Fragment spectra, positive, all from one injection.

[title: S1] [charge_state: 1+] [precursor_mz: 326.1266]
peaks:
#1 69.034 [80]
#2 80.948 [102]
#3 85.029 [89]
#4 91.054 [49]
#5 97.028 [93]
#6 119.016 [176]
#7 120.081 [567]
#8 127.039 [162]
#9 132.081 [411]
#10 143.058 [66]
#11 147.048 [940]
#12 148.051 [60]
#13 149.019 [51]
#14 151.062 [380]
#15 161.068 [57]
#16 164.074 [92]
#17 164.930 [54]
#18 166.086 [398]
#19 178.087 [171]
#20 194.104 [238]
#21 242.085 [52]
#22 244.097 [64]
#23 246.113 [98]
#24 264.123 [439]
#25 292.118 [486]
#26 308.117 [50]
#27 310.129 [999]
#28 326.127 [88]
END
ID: Ion C12H24NO7S+, likely [M+H]+ of C12H23NO7S; structure open. This scan alone may not settle the call. Estimated probability 0.78. Eluted at 0.4 min.
Peak assignments: 69.034 C4H5O+; 85.029 C4H5O2+; 91.054 C7H7+; 97.028 C5H5O2+; 119.016 C4H7O2S+; 120.081 C8H10N+; 127.039 C6H7O3+; 132.081 C9H10N+; 147.048 C6H11O2S+; 164.074 C6H14NO2S+; 166.086 C9H12NO2+; 178.087 C10H12NO2+; 242.085 C11H16NO3S+; 308.117 C12H22NO6S+; 326.127 precursor

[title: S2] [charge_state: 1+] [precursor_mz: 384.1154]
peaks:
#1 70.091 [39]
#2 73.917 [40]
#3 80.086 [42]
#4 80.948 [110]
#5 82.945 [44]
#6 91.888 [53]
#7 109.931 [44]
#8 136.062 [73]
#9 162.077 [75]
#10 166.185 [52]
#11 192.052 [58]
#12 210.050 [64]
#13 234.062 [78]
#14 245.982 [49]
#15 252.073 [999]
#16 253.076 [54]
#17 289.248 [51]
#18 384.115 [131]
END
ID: [M+H]+ of C14H17N5O8; best candidate, uncertain: S-N6-succinyladenosine, O=C(O)CC(Nc1ncnc2c1ncn2C1OC(CO)C(O)C1O)C(=O)O. This scan alone may not settle the call. Estimated probability 0.61. Eluted at 0.7 min.
Ranked candidates for C14H17N5O8 [M+H]+: S-N6-succinyladenosine, O=C(O)CC(Nc1ncnc2c1ncn2C1OC(CO)C(O)C1O)C(=O)O (0.61); something else (0.39)
Peak assignments: 136.062 C5H6N5+; 162.077 C7H8N5+; 192.052 C7H6N5O2+; 234.062 C9H8N5O3+; 252.073 C9H10N5O4+; 384.115 precursor

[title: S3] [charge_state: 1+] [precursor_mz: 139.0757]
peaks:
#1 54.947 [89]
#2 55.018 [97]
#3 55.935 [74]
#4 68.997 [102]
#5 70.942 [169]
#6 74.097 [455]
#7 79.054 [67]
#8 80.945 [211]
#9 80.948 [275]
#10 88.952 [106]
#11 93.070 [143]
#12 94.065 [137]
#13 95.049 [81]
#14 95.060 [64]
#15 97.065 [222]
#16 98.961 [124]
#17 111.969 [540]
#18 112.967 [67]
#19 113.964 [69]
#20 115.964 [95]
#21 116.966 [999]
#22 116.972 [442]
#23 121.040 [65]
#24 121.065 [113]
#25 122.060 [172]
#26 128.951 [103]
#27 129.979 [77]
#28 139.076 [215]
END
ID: Best ion formula, uncertain: C8H11O2+. This scan alone may not settle the call. Some main peaks are unassigned, so the spectrum may be mixed. Eluted at 0.7 min.

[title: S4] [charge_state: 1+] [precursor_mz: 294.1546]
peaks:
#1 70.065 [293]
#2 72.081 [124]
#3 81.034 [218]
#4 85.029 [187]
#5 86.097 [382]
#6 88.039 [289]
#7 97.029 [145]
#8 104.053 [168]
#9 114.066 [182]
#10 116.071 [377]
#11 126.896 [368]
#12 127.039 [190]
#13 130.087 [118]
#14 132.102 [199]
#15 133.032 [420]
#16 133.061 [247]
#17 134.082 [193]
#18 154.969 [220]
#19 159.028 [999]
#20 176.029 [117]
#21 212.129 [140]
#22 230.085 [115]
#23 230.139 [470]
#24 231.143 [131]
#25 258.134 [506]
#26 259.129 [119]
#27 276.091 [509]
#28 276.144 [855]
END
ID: The ion is C12H24NO7+. This scan alone may not settle the call. Estimated probability 0.97. Eluted at 0.3 min.
Peak assignments: 70.065 C4H8N+; 72.081 C4H10N+; 81.034 C5H5O+; 85.029 C4H5O2+; 86.097 C5H12N+; 88.039 C3H6NO2+; 97.029 C5H5O2+; 116.071 C5H10NO2+; 127.039 C6H7O3+; 130.087 C6H12NO2+; 132.102 C6H14NO2+; 134.082 C5H12NO3+; 212.129 C11H18NO3+; 230.139 C11H20NO4+; 258.134 C12H20NO5+; 276.144 C12H22NO6+

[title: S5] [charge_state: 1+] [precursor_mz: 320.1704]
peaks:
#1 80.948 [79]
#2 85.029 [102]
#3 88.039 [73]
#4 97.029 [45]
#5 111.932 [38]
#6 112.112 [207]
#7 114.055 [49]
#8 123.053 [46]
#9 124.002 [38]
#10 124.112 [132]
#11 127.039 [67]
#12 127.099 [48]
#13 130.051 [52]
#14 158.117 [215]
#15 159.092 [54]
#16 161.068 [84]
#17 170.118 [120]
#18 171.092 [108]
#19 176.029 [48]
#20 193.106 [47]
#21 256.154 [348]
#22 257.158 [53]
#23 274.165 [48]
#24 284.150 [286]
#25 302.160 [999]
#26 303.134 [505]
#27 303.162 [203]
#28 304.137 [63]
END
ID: Ion C14H26NO7+, likely [M+H]+ of C14H25NO7; structure open. Estimated probability 0.76. Eluted at 0.9 min.
Peak assignments: 85.029 C4H5O2+; 88.039 C3H6NO2+; 97.029 C5H5O2+; 112.112 C7H14N+; 114.055 C5H8NO2+; 124.112 C8H14N+; 127.039 C6H7O3+; 130.051 C5H8NO3+; 158.117 C8H16NO2+; 170.118 C9H16NO2+; 256.154 C13H22NO4+; 274.165 C13H24NO5+; 284.150 C14H22NO5+; 302.160 C14H24NO6+

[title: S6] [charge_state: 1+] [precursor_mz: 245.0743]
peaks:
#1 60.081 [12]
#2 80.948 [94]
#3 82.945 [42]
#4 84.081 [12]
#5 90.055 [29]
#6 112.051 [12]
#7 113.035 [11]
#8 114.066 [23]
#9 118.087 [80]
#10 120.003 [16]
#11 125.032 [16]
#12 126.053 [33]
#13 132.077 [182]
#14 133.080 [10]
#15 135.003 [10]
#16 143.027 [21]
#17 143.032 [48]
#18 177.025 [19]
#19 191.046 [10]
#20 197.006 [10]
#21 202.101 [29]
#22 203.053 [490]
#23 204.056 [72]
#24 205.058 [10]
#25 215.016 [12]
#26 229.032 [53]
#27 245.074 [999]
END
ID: Best ion formula, uncertain: C7H14N2NaO6+. Estimated probability 0.70. Eluted at 0.3 min.
Ranked candidates for C7H14N2O6 [M+Na]+: NC(=O)NC1OC(CO)C(O)C(O)C1O (0.33); something else (0.67)
Peak assignments: 90.055 C3H8NO2+; 118.087 C5H12NO2+; 126.053 C4H9NNaO2+; 143.032 C4H8NaO4+; 203.053 C6H12NaO6+; 245.074 precursor

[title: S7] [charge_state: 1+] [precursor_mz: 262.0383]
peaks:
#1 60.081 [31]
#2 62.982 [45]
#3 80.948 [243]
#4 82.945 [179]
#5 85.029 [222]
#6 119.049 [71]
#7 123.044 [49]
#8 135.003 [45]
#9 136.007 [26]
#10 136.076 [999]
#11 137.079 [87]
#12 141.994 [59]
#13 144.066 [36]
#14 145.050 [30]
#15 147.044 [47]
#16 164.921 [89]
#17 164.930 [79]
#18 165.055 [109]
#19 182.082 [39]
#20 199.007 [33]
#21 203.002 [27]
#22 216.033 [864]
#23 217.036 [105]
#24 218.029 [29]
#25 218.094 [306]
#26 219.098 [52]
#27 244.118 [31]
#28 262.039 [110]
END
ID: [M+H]+ of C9H11NO6S; best candidate, uncertain: tyrosine O-sulfate, NC(Cc1ccc(OS(=O)(=O)O)cc1)C(=O)O. Class: Carboxylic acids and derivatives. Estimated probability 0.66. Eluted at 0.5 min.
Ranked candidates for C9H11NO6S [M+H]+: tyrosine O-sulfate, NC(Cc1ccc(OS(=O)(=O)O)cc1)C(=O)O (0.66); N-sulfotyrosine, O=C(O)C(Cc1ccc(O)cc1)NS(=O)(=O)O (0.07); something else (0.27)
Peak assignments: 85.029 C4H5O2+; 119.049 C8H7O+; 123.044 C7H7O2+; 136.076 C8H10NO+; 165.055 C9H9O3+; 216.033 C8H10NO4S+; 262.039 precursor

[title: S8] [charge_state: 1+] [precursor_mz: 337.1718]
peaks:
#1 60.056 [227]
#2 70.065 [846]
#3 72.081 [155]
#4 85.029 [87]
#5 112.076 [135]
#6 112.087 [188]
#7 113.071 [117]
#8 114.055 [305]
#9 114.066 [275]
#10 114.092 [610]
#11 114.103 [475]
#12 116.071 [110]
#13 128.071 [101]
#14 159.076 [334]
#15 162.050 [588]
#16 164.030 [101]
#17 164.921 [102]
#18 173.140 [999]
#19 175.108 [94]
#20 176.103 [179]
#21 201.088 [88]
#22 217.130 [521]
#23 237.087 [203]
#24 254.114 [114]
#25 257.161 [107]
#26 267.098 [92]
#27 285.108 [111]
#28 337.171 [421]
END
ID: Best ion formula, uncertain: C12H25N4O7+. Estimated probability 0.66. Eluted at 0.3 min.
Peak assignments: 70.065 C4H8N+; 72.081 C4H10N+; 85.029 C4H5O2+; 112.076 C6H10NO+; 112.087 C5H10N3+; 113.071 C5H9N2O+; 114.055 C5H8NO2+; 114.066 C4H8N3O+; 114.092 C6H12NO+; 114.103 C5H12N3+; 116.071 C5H10NO2+; 128.071 C6H10NO2+; 159.076 C6H11N2O3+; 164.030 C3H6N3O5+; 173.140 C7H17N4O+; 175.108 C7H15N2O3+; 176.103 C6H14N3O3+; 201.088 C8H13N2O4+; 217.130 C8H17N4O3+; 237.087 C11H13N2O4+; 254.114 C11H16N3O4+; 257.161 C11H21N4O3+; 337.171 precursor

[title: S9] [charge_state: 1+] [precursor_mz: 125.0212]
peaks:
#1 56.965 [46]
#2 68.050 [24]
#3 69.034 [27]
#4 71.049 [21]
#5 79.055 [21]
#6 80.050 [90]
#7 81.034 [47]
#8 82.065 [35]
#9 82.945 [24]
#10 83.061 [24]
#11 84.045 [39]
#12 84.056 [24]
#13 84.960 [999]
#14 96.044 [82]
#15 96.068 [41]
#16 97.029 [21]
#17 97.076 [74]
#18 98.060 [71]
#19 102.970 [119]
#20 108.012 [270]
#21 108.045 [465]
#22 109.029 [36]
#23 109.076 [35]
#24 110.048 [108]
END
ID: No formula scored well. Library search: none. Eluted at 0.3 min.

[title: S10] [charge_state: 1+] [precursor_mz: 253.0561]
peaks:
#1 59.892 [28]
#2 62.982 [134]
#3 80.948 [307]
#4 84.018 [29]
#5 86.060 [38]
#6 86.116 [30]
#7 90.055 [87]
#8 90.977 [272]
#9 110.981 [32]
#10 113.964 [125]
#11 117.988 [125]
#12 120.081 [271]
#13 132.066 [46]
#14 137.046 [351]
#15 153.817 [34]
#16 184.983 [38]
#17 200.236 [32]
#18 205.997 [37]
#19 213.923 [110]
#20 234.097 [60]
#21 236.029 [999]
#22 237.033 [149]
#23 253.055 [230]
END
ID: Losses from the precursor: NH3 to 236.029. Small ions: 137.046 C5H5N4O+, 90.055 C3H8NO2+. No formula scored well. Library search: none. Eluted at 0.5 min.

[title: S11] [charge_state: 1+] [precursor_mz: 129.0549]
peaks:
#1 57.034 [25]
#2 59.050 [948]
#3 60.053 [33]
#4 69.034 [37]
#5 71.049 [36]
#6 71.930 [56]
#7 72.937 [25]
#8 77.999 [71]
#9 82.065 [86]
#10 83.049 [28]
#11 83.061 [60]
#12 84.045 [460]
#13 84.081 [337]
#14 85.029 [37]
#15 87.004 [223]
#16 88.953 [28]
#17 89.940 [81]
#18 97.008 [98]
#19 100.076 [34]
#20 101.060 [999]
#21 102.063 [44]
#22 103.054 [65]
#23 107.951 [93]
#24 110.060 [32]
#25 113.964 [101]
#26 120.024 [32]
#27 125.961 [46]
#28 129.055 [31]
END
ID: Losses from the precursor: CO to 101.060. Small ions: 101.060 C5H9O2+, 84.045 C4H6NO+, 83.061 C4H7N2+, 59.050 C3H7O+. Commonly read as 84.045 (glutamate or glutamine fragment), though other structures fit. No formula scored well. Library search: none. Eluted at 0.5 min.

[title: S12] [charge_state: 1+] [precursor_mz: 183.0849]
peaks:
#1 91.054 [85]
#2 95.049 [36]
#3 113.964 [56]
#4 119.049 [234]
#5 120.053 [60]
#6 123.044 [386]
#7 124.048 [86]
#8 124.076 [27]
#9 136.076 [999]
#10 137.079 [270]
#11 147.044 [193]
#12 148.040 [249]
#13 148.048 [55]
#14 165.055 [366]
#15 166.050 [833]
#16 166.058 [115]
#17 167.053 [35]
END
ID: Likely Tyrosine, NC(Cc1ccc(O)cc1)C(=O)O (C9H11NO3, [M+H]+). Class: Carboxylic acids and derivatives. What was isolated is the M+1 isotope of that ion. Estimated probability 0.86. Eluted at 0.4 min.

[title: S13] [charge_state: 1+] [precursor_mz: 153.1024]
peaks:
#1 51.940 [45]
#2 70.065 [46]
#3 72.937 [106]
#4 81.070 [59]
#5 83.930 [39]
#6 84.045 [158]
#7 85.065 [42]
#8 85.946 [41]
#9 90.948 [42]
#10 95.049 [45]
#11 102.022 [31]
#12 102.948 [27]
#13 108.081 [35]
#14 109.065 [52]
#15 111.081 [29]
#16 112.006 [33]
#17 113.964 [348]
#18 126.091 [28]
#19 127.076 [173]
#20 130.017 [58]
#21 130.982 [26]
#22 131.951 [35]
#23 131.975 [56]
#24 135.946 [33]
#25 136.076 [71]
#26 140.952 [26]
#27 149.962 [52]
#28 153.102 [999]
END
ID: Best ion formula, uncertain: C8H13N2O+. Eluted at 0.9 min.

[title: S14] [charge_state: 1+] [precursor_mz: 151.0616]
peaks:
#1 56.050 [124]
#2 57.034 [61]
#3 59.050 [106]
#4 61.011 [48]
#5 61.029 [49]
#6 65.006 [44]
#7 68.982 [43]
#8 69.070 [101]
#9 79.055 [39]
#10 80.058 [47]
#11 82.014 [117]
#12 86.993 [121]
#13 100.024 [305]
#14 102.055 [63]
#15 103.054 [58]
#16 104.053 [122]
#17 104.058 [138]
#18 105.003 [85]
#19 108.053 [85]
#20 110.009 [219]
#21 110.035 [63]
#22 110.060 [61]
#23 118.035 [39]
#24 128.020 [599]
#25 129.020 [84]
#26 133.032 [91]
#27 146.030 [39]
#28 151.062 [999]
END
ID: Best ion formula, uncertain: C6H7N4O+. The call may need more than this one scan. Some main peaks are unassigned, so the spectrum may be mixed. Eluted at 0.5 min.

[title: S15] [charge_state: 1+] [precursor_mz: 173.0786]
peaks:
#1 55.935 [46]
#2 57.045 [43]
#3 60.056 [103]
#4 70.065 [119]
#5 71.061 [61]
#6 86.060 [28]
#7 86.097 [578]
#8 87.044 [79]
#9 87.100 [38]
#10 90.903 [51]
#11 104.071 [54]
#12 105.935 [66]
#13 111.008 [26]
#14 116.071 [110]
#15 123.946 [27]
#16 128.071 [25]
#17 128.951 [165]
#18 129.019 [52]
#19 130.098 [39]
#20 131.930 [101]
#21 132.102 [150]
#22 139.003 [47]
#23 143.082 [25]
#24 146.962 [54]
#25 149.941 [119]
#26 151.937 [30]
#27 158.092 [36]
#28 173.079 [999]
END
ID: Small ions: 116.071 C5H10NO2+, 104.071 C4H10NO2+, 71.061 C3H7N2+, 70.065 C4H8N+, 57.045 C2H5N2+. Commonly read as 70.065 (proline immonium), though other structures fit. No formula scored well. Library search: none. Eluted at 0.4 min.

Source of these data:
Species: Homo sapiens
Acquired on: Q Exactive
Study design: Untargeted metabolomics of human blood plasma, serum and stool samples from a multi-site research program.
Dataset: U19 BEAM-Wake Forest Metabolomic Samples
